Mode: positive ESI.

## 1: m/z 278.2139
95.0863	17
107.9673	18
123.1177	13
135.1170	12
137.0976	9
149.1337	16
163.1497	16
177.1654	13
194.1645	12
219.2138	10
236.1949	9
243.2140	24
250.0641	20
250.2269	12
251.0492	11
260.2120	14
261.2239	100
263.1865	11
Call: By mass alone: 163.1497 C12H19+, 149.1337 C11H17+, 137.0976 C9H13O+, 123.1177 C9H15+, 95.0863 C7H11+. It comes off at 0.0 min.

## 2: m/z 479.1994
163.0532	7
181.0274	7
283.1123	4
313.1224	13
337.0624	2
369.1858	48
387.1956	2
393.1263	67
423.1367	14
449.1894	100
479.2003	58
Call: Ranked ion formulas (unconfirmed): C21H37O8P2+ 0.31. Precursor loses CH2O to 449.1894, C4H8 to 423.1367. It comes off at 0.1 min.

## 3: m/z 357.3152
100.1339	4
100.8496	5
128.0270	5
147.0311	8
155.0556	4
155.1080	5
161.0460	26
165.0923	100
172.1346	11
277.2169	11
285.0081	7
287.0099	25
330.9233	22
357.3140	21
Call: Ranked ion formulas (unconfirmed): C20H41N2O3+ 0.10. By mass alone: 155.1080 C9H15O2+. It comes off at 0.4 min.

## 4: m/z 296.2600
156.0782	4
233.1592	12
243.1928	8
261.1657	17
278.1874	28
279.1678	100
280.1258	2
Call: Composition C18H34NO2+; not identified further. A better scan would help confirm this. Much of the strong signal is not assigned to this ion. It comes off at 0.5 min.

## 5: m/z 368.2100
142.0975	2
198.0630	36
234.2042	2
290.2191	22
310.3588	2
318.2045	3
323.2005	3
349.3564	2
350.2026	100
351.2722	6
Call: Ion formula probably C19H30NO6+. A better scan would help confirm this. It comes off at 0.6 min.

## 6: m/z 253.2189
95.0864	21	C7H11+
97.1017	11	C7H13+
98.9851	18
109.1020	16	C8H13+
121.1024	18	C9H13+
123.1179	17	C9H15+
135.1179	18	C10H15+
147.1189	13
153.1285	10	C10H17O+
161.1328	9
199.1358	11
217.1452	21
217.1969	20	C16H25+ loss of 2 H2O
225.0683	17
229.9256	39
235.2073	15	C16H27O+ loss of H2O
236.0840	14
253.2177	100	C16H29O2+ precursor
Call: Composition C16H29O2+; not identified further. Estimated probability 0.93. It comes off at 0.6 min.

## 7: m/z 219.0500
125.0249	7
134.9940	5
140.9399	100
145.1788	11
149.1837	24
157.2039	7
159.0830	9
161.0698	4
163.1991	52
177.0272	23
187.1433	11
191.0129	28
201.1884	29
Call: Ion formula probably C12H11O2S+. A better scan would help confirm this. Much of the strong signal is not assigned to this ion. It comes off at 0.8 min.

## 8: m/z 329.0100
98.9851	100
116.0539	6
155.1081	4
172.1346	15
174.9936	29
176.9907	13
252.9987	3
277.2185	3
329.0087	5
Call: Likely inorganic or metal-containing ion. A better scan would help confirm this. Estimated probability 0.72. It comes off at 1.3 min.

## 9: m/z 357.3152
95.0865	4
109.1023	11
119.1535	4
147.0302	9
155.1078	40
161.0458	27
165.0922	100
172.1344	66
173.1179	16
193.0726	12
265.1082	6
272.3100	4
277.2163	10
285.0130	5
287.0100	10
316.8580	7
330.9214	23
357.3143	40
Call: Ranked ion formulas (unconfirmed): C20H41N2O3+ 0.24. By mass alone: 155.1078 C9H15O2+, 147.0302 C5H7O5+, 109.1023 C8H13+. It comes off at 1.4 min.

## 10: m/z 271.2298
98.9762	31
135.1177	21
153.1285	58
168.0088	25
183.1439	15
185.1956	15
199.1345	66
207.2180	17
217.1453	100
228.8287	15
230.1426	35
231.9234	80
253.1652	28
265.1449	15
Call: By mass alone: 153.1285 C10H17O+. It comes off at 1.6 min.

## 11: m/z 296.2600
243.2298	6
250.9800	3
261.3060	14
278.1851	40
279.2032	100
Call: Composition C18H34NO2+; not identified further. A better scan would help confirm this. Much of the strong signal is not assigned to this ion. It comes off at 1.7 min.

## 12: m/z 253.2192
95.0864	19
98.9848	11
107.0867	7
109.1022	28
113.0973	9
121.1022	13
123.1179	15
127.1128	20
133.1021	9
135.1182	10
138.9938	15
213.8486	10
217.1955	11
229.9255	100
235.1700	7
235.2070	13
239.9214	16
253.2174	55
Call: By mass alone: 135.1182 C10H15+, 127.1128 C8H15O+, 123.1179 C9H15+, 121.1022 C9H13+, 113.0973 C7H13O+, 109.1022 C8H13+, 107.0867 C8H11+. It comes off at 1.7 min.

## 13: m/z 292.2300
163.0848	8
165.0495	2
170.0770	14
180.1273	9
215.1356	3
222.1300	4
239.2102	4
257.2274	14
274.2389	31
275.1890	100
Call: Ion formula probably C18H30NO2+. It comes off at 1.9 min.

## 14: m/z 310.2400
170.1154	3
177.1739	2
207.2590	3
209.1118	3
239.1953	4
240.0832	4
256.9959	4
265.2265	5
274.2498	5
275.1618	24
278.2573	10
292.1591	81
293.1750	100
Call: Composition C18H32NO3+; not identified further. A better scan would help confirm this. Much of the strong signal is not assigned to this ion. It comes off at 1.9 min.

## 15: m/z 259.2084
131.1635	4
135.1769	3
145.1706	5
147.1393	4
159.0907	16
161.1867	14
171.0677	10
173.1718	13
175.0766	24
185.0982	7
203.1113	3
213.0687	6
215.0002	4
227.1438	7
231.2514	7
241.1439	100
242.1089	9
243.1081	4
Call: Composition C18H27O+; not identified further. A better scan would help confirm this. Much of the strong signal is not assigned to this ion. It comes off at 2.0 min.

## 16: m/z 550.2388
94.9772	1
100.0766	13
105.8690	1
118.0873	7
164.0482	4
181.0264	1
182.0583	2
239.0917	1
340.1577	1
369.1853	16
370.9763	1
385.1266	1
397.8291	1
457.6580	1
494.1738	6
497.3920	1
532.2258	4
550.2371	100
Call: Ranked ion formulas (unconfirmed): C33H32N3O5+ 0.53. The first would be C33H31N3O5 as [M+H]+. If C33H32N3O5+: fragment formulas: 532.2258 C33H30N3O4+, 494.1738 C29H24N3O5+, 385.1266 C28H17O2+, 369.1853 C21H25N2O4+, 340.1577 C20H22NO4+, 182.0583 C7H8N3O3+, 181.0264 C7H5N2O4+, 118.0873 C5H12NO2+, 100.0766 C5H10NO+. It comes off at 2.0 min.

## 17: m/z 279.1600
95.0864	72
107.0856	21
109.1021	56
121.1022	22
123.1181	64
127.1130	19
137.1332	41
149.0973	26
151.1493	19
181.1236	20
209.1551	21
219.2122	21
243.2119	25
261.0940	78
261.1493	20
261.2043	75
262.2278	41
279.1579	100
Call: Precursor loses H2O to 261.1493. By mass alone: 151.1493 C11H19+, 149.0973 C10H13O+, 137.1332 C10H17+, 127.1130 C8H15O+, 123.1181 C9H15+, 121.1022 C9H13+, 109.1021 C8H13+, 95.0864 C7H11+. It comes off at 2.2 min.

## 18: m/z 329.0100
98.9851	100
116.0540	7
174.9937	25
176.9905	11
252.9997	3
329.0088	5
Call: Likely inorganic or metal-containing ion. A better scan would help confirm this. Estimated probability 0.73. It comes off at 2.3 min.

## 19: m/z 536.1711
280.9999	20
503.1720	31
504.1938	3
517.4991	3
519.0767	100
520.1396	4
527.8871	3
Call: Likely siloxane background ion. A better scan would help confirm this. Estimated probability 0.93. It comes off at 2.5 min.

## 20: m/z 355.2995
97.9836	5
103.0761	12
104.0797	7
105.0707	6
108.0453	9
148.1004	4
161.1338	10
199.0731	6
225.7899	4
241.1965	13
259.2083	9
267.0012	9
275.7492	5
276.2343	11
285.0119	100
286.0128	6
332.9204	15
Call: Likely siloxane background ion. Estimated probability 0.95. It comes off at 2.6 min.

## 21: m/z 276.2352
105.0709	13	C8H9+
119.0867	9	C9H11+
121.1024	8	C9H13+
133.1025	15	C10H13+
135.1181	14	C10H15+
147.1182	16	C11H15+
149.1338	12	C11H17+
159.1184	19	C12H15+
161.1340	32	C12H17+
164.0721	9
173.1341	15	C13H17+
175.1497	13	C13H19+
185.1343	12
220.1352	43
241.1974	46	C18H25+ loss of H2O + NH3
258.1961	9
259.2081	72	C18H27O+ loss of NH3
276.2346	100	C18H30NO+ precursor
Call: Ion formula probably C18H30NO+. Estimated probability 0.63. It comes off at 2.9 min.

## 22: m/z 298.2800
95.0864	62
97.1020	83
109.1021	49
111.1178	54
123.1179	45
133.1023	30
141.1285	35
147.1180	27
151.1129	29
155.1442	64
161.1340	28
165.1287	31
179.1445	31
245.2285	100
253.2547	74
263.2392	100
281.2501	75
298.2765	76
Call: By mass alone: 97.1020 C7H13+, 95.0864 C7H11+. It comes off at 2.9 min.

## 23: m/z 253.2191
95.0864	83	C7H11+
97.1022	19	C7H13+
98.9852	27
109.1021	100	C8H13+
111.1183	21	C8H15+
121.1018	17	C9H13+
123.1181	51	C9H15+
127.1130	50	C8H15O+
135.1179	17	C10H15+
137.1337	33	C10H17+
138.9941	20
141.1283	44	C9H17O+
155.1442	29	C10H19O+ loss of C6H10O
207.2127	45	C15H27+ loss of CH2O2
217.1969	39	C16H25+ loss of 2 H2O
229.9256	91
235.2077	42	C16H27O+ loss of H2O
253.2179	93	C16H29O2+ precursor
Call: Ion formula probably C16H29O2+. Estimated probability 0.56. It comes off at 3.1 min.

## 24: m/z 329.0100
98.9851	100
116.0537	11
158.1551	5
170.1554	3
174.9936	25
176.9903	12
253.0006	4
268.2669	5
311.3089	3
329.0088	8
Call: Likely inorganic or metal-containing ion. A better scan would help confirm this. Estimated probability 0.78. It comes off at 3.4 min.

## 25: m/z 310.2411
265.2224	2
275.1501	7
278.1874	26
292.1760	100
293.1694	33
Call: Composition C18H32NO3+; not identified further. A better scan would help confirm this. Much of the strong signal is not assigned to this ion. It comes off at 3.6 min.

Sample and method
Source: Mus musculus
Acquired on: LTQ Orbitrap Velos
Preparation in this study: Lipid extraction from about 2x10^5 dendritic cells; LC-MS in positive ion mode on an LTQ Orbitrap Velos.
Run details: time: 0 h; material: dendritic cells; treatment: untreated; method: lipidomics, positive mode, LTQ Orbitrap Velos
Study: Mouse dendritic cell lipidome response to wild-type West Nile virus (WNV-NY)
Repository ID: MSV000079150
